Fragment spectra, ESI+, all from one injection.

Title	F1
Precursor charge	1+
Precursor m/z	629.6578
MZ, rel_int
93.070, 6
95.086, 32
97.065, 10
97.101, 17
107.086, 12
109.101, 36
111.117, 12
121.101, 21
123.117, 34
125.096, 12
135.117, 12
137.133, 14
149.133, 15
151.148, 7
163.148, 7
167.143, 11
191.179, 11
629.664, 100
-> Best ion formula, uncertain: C44H85O+. Retention 68.5 min.
Peaks:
629.664 = C44H85O+ precursor
191.179 = C14H23+
167.143 = C11H19O+
163.148 = C12H19+
151.148 = C11H19+
149.133 = C11H17+
137.133 = C10H17+
135.117 = C10H15+
125.096 = C8H13O+
123.117 = C9H15+
121.101 = C9H13+
111.117 = C8H15+
109.101 = C8H13+
107.086 = C8H11+
97.101 = C7H13+
97.065 = C6H9O+
95.086 = C7H11+
93.070 = C7H9+

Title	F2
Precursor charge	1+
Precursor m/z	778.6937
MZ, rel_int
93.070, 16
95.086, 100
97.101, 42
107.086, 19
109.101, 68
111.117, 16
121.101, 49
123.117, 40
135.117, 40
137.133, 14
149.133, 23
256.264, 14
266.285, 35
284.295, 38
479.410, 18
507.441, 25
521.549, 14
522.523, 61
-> Best ion formula, uncertain: C48H92NO6+. Retention 68.6 min.
Peaks:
522.523 = C34H68NO2+
507.441 = C32H59O4+
479.410 = C30H55O4+
284.295 = C18H38NO+
266.285 = C18H36N+
256.264 = C16H34NO+
149.133 = C11H17+
137.133 = C10H17+
135.117 = C10H15+
123.117 = C9H15+
121.101 = C9H13+
111.117 = C8H15+
109.101 = C8H13+
107.086 = C8H11+
97.101 = C7H13+
95.086 = C7H11+
93.070 = C7H9+

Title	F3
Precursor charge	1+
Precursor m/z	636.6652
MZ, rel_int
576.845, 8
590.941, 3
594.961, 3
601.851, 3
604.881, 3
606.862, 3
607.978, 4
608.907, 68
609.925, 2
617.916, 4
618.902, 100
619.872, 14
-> Ion formula C42H86NO2+; adduct and structure open. This scan alone may not settle the call. Retention 68.6 min.

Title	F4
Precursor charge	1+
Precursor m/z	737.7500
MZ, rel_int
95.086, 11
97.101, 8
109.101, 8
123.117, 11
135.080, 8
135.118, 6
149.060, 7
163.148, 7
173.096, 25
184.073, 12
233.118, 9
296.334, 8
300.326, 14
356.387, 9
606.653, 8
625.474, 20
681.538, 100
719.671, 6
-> Fragments with one fitting formula: 163.148 C12H19+, 135.118 C10H15+, 123.117 C9H15+, 109.101 C8H13+, 97.101 C7H13+, 95.086 C7H11+. No formula scored well. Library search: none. Retention 68.6 min.

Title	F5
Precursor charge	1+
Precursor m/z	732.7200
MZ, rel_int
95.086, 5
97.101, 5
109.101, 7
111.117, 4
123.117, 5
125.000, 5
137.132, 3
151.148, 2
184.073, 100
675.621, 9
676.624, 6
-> Fragments with one fitting formula: 123.117 C9H15+, 109.101 C8H13+, 97.101 C7H13+. No formula scored well. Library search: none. Retention 68.7 min.

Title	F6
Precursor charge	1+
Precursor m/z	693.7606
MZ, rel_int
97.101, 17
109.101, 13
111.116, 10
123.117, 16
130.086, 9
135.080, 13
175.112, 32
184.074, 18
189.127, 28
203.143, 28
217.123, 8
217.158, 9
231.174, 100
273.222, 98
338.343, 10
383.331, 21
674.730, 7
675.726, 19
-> Fragments with one fitting formula: 123.117 C9H15+, 111.116 C8H15+, 109.101 C8H13+, 97.101 C7H13+. Ranked ion formulas (unconfirmed): C46H97N2O+ 0.17. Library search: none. Retention 68.7 min.

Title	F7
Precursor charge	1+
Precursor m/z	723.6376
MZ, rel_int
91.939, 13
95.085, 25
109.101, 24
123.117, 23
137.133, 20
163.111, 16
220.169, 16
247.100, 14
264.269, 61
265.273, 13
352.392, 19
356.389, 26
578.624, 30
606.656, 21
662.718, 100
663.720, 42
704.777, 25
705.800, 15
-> Fragments with one fitting formula: 137.133 C10H17+, 123.117 C9H15+, 109.101 C8H13+, 95.085 C7H11+. No formula scored well. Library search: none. Retention 68.7 min.

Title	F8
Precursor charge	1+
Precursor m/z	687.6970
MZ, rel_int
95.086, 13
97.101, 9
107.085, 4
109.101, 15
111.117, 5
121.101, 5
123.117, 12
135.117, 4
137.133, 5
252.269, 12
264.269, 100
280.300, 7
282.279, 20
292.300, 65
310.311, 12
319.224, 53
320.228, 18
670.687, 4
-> Fragments with one fitting formula: 123.117 C9H15+, 109.101 C8H13+, 97.101 C7H13+, 95.086 C7H11+. No formula scored well. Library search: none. Retention 68.7 min.

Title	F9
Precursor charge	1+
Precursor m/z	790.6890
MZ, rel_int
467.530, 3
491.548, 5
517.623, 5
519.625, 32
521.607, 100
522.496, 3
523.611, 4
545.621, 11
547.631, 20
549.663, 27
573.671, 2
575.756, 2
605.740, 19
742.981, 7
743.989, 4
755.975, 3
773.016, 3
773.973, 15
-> Best ion formula, uncertain: C49H92NO6+. Retention 68.8 min.

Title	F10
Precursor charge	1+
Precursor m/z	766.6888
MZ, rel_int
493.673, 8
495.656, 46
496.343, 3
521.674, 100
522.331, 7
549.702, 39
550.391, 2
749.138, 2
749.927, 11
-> Ion formula C47H92NO6+; adduct and structure open. This scan alone may not settle the call. Some main peaks are unassigned, so the spectrum may be mixed. Retention 68.8 min.

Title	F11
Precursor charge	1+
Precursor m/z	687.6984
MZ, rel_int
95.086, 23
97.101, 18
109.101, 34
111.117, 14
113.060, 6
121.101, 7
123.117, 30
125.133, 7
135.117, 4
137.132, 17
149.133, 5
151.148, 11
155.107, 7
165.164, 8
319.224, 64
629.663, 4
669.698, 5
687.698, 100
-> Fragments with one fitting formula: 165.164 C12H21+, 151.148 C11H19+, 149.133 C11H17+, 137.132 C10H17+, 135.117 C10H15+, 125.133 C9H17+, 123.117 C9H15+, 121.101 C9H13+, 111.117 C8H15+, 109.101 C8H13+, 97.101 C7H13+, 95.086 C7H11+. No formula scored well. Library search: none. Retention 68.8 min.

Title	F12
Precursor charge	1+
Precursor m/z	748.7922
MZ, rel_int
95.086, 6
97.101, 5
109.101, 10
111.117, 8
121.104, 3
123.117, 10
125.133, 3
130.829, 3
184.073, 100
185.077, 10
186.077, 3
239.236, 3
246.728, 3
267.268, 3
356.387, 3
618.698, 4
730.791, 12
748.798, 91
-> Fragments with one fitting formula: 123.117 C9H15+, 111.117 C8H15+, 109.101 C8H13+, 97.101 C7H13+, 95.086 C7H11+. No formula scored well. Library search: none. Retention 68.8 min.

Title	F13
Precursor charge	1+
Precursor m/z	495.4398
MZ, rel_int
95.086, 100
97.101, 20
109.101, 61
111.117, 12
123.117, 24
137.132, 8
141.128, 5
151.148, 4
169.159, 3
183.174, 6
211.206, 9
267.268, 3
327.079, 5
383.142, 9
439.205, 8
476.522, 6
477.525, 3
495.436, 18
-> Best ion formula, uncertain: C31H59O4+. Retention 68.8 min.
Peaks:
495.436 = C31H59O4+ precursor
211.206 = C14H27O+
183.174 = C12H23O+
141.128 = C9H17O+
137.132 = C10H17+
123.117 = C9H15+
111.117 = C8H15+
109.101 = C8H13+
97.101 = C7H13+
95.086 = C7H11+

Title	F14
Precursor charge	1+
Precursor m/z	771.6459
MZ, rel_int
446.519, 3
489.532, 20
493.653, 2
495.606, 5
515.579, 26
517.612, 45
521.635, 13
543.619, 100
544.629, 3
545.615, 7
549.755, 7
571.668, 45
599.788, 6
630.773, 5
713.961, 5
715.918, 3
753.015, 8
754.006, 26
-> Ion formula C47H88NaO6+; adduct and structure open. This scan alone may not settle the call. Retention 68.9 min.

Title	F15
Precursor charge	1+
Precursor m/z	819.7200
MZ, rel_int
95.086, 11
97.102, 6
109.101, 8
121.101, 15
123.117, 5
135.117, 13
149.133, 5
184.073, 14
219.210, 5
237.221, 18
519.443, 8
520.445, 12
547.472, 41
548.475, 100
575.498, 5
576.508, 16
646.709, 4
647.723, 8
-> Fragments with one fitting formula: 135.117 C10H15+, 121.101 C9H13+, 109.101 C8H13+, 97.102 C7H13+, 95.086 C7H11+. No formula scored well. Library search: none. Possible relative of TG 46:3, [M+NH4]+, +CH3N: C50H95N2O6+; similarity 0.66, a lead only. Retention 68.9 min.

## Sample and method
Source: Homo sapiens
Acquired on: LTQ Orbitrap Velos
Preparation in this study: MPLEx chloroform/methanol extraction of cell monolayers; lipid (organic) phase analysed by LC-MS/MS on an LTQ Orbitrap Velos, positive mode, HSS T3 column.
Sample metadata: treatment: mock infection; time: 24 h; material: primary human airway epithelial cells; method: lipidomics LC-MS/MS positive mode, HSS T3 column, LTQ Orbitrap Velos
Title: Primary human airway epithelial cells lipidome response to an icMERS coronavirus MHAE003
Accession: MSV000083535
